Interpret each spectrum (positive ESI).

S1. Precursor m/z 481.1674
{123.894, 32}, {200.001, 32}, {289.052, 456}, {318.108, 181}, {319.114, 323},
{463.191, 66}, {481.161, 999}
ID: Losses from the precursor: C6H10O5 to 319.114. Tentative formulas, best first: C18H29N2O13+ (score 0.10, explains 73%). RT = 297 s

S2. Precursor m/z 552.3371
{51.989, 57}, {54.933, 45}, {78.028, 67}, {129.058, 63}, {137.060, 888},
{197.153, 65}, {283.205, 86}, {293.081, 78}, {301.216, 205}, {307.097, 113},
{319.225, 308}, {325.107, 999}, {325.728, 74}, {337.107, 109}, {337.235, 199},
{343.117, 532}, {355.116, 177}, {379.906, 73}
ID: Composition C26H50NO11+; not identified further. A better scan would help confirm this. Some main peaks are unassigned, so the spectrum may be mixed. RT = 271 s

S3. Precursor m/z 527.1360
{82.941, 38}, {152.960, 32}, {185.042, 85} [C6H10NaO5+], {191.770, 30}, {210.011, 42},
{334.657, 48}, {347.095, 646} [C12H20NaO10+], {365.080, 301}, {398.120, 35}, {516.013, 41},
{527.136, 999} [precursor]
ID: Composition C21H28NaO14+; not identified further. A better scan would help confirm this. RT = 119 s

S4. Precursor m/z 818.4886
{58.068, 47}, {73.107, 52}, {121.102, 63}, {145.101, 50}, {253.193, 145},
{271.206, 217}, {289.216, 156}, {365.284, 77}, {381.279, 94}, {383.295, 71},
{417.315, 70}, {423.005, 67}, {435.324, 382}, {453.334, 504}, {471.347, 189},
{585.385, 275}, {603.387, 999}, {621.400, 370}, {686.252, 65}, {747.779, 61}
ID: Likely formula C41H68O15 ([M+NH4]+, ion C41H72NO15+). RT = 289 s

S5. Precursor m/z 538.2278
{85.029, 30}, {137.059, 999} [C8H9O2+], {149.060, 50} [C9H9O2+], {161.059, 232} [C10H9O2+], {175.075, 379} [C11H11O2+],
{187.075, 59} [C12H11O2+], {193.086, 86} [C11H13O3+], {205.086, 83} [C12H13O3+], {251.106, 67} [C17H15O2+], {279.101, 176} [C18H15O3+],
{291.101, 69} [C19H15O3+], {311.091, 41}, {311.127, 753} [C19H19O4+], {323.127, 308}, {329.138, 145} [C19H21O5+],
{334.410, 30}, {341.138, 246} [C20H21O5+], {359.147, 38}
ID: Tentatively COc1cc(C2Oc3c(OC)cc(C=CCO)cc3C2COC2OC(CO)C(O)C(O)C2O)ccc1O or a related isomer (C26H32O11, [M+NH4]+). Likely class: 2-arylbenzofuran flavonoids. RT = 263 s.
Possible structures for C26H32O11 [M+NH4]+ (probability): Dehydrodiconiferyl alcohol 4-O-beta-D-glucopyranoside, COc1cc(C2Oc3c(OC)cc(C=CCO)cc3C2CO)ccc1OC1OC(CO)C(O)C(O)C1O 0.30 | COc1cc(C2Oc3c(OC)cc(C=CCO)cc3C2COC2OC(CO)C(O)C(O)C2O)ccc1O 0.05 | COc1cc(C2Oc3c(OC)cc(C=CCOC4OC(CO)C(O)C(O)C4O)cc3C2CO)ccc1O 0.05 | something else 0.60

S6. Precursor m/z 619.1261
{77.093, 47}, {82.953, 51}, {115.082, 54}, {163.039, 59} [C9H7O3+], {185.020, 194} [C9H6NaO3+],
{247.008, 59}, {295.042, 999} [C11H12NaO8+], {317.084, 137} [C11H18NaO9+], {334.376, 151}, {457.074, 762} [C20H18NaO11+],
{619.125, 217} [precursor]
ID: Likely formula C26H28O16 ([M+Na]+, ion C26H28NaO16+). RT = 257 s

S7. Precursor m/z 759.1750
{97.029, 82} [C5H5O2+], {115.039, 131} [C5H7O3+], {163.039, 999} [C9H7O3+], {213.054, 48} [C13H9O3+], {217.049, 248} [C12H9O4+],
{231.066, 45} [C13H11O4+], {241.049, 47} [C14H9O4+], {259.060, 32}, {277.070, 865} [C14H13O6+], {295.081, 452} [C14H15O7+],
{303.049, 533} [C15H11O7+]
ID: Tentatively O=C(C=Cc1ccc(O)c(O)c1)OC1C(OCC2OC(Oc3c(-c4ccc(O)c(O)c4)oc4cc(O)cc(O)c4c3=O)C(O)C(O)C2O)OCC(O)C1O or a related isomer (C35H34O19, [M+H]+). Likely class: Flavonoids. RT = 272 s

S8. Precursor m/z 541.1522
{115.006, 22}, {163.173, 23}, {184.793, 24}, {219.101, 145} [C13H15O3+], {220.105, 121},
{347.093, 26}, {361.088, 100} [C16H18NaO8+], {379.099, 31} [C16H20NaO9+], {541.152, 999} [precursor]
ID: Composition C22H30NaO14+; not identified further. A better scan would help confirm this. RT = 243 s.
Possible structures for C22H30O14 [M+Na]+ (probability): Arillatose B, COc1cc(C=CC(=O)OCC2OC(OC3(CO)OC(CO)C(O)C3O)C(O)C(O)C2O)ccc1O 0.21 | Sibiricose A5, COc1cc(C=CC(=O)OC2C(O)C(CO)OC2(CO)OC2OC(CO)C(O)C(O)C2O)ccc1O 0.11 | COc1cc(C=CC(=O)OC2C(O)C(CO)OC(OC3(CO)OC(CO)C(O)C3O)C2O)ccc1O 0.03 | something else 0.65

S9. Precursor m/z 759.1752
{97.029, 87} [C5H5O2+], {115.039, 136} [C5H7O3+], {163.039, 999} [C9H7O3+], {217.049, 289} [C12H9O4+], {259.061, 55} [C14H11O5+],
{277.070, 938} [C14H13O6+], {295.081, 561} [C14H15O7+], {303.050, 609} [C15H11O7+], {547.515, 50}, {648.649, 49},
{657.890, 55}, {679.060, 53}
ID: Tentatively O=C(C=Cc1ccc(O)c(O)c1)OC1C(OCC2OC(Oc3c(-c4ccc(O)c(O)c4)oc4cc(O)cc(O)c4c3=O)C(O)C(O)C2O)OCC(O)C1O or a related isomer (C35H34O19, [M+H]+). Likely class: Flavonoids. RT = 274 s

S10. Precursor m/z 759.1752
{97.029, 100} [C5H5O2+], {115.039, 125} [C5H7O3+], {163.039, 999} [C9H7O3+], {213.054, 38}, {217.049, 279} [C12H9O4+],
{231.064, 44}, {241.049, 72} [C14H9O4+], {259.060, 35}, {277.070, 859} [C14H13O6+], {295.081, 494} [C14H15O7+],
{303.049, 585} [C15H11O7+]
ID: Tentatively O=C(C=Cc1ccc(O)c(O)c1)OC1C(OCC2OC(Oc3c(-c4ccc(O)c(O)c4)oc4cc(O)cc(O)c4c3=O)C(O)C(O)C2O)OCC(O)C1O or a related isomer (C35H34O19, [M+H]+). Likely class: Flavonoids. RT = 273 s

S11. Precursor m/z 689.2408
{60.990, 60}, {82.949, 62}, {205.047, 682} [C9H10NaO4+], {279.084, 89} [C12H16NaO6+], {334.374, 147},
{334.410, 128}, {354.230, 65}, {406.114, 82}, {426.169, 68} [C24H26O7+•], {429.149, 104},
{445.727, 72}, {689.241, 999} [precursor]
ID: Likely formula C32H42O15 ([M+Na]+, ion C32H42NaO15+). A better scan would help confirm this. RT = 258 s

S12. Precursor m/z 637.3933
{73.029, 284} [C3H5O2+], {95.086, 108} [C7H11+], {97.029, 43} [C5H5O2+], {107.086, 42} [C8H11+], {115.039, 126} [C5H7O3+],
{133.101, 54} [C10H13+], {145.101, 78} [C11H13+], {147.116, 49} [C11H15+], {151.112, 42} [C10H15O+], {159.116, 50},
{171.116, 44} [C13H15+], {173.132, 50} [C13H17+], {185.132, 77} [C14H17+], {187.148, 46}, {193.122, 56} [C12H17O2+],
{197.133, 56} [C15H17+], {203.143, 39}, {217.158, 39}, {253.195, 321} [C19H25+], {271.205, 291} [C19H27O+],
{289.216, 98} [C19H29O2+], {311.236, 44} [C22H31O+], {337.252, 62} [C24H33O+], {355.263, 49} [C24H35O2+], {375.267, 44},
{379.262, 999}, {381.276, 55}, {393.278, 127}, {397.273, 339} [C26H37O3+], {411.288, 134} [C27H39O3+],
{415.283, 84} [C26H39O4+], {451.319, 48}, {469.333, 48} [C30H45O4+], {547.326, 67} [C31H47O8+ loss of C4H10O2], {579.352, 39},
{637.394, 189} [precursor]
ID: Likely formula C35H56O10 ([M+H]+, ion C35H57O10+). RT = 305 s

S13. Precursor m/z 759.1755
{97.029, 104} [C5H5O2+], {115.039, 170} [C5H7O3+], {163.039, 999} [C9H7O3+], {217.049, 267} [C12H9O4+], {231.063, 53},
{241.048, 89}, {259.059, 32}, {277.042, 59}, {277.070, 731} [C14H13O6+], {295.080, 242} [C14H15O7+],
{303.050, 862} [C15H11O7+], {325.791, 31}, {540.431, 36}
ID: Tentatively O=C(C=Cc1ccc(O)c(O)c1)OC1C(OCC2OC(Oc3c(-c4ccc(O)c(O)c4)oc4cc(O)cc(O)c4c3=O)C(O)C(O)C2O)OCC(O)C1O or a related isomer (C35H34O19, [M+H]+). Likely class: Flavonoids. RT = 278 s

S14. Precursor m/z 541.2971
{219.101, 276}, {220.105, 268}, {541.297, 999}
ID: Tentative formulas, best first: C23H45N2O12+ (score 0.15, explains 100%). RT = 255 s

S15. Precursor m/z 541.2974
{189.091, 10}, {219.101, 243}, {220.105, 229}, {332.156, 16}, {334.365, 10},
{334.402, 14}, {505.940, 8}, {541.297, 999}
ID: Tentative formulas, best first: C23H45N2O12+ (score 0.12, explains 78%). RT = 249 s

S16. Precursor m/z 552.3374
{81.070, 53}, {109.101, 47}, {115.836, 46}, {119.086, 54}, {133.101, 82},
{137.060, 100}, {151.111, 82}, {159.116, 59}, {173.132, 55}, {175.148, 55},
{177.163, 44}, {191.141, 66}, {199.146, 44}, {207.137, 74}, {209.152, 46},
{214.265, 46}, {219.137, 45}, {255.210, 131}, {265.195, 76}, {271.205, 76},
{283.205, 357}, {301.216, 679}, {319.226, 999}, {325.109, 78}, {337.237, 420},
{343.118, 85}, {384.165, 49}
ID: Likely formula C26H46O11 ([M+NH4]+, ion C26H50NO11+). Some main peaks are unassigned, so the spectrum may be mixed. RT = 269 s

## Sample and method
Organism: Actaea racemosa
Instrument: Orbitrap Fusion
Setting: botanical garden, adult live plants
Material: flower
Dataset: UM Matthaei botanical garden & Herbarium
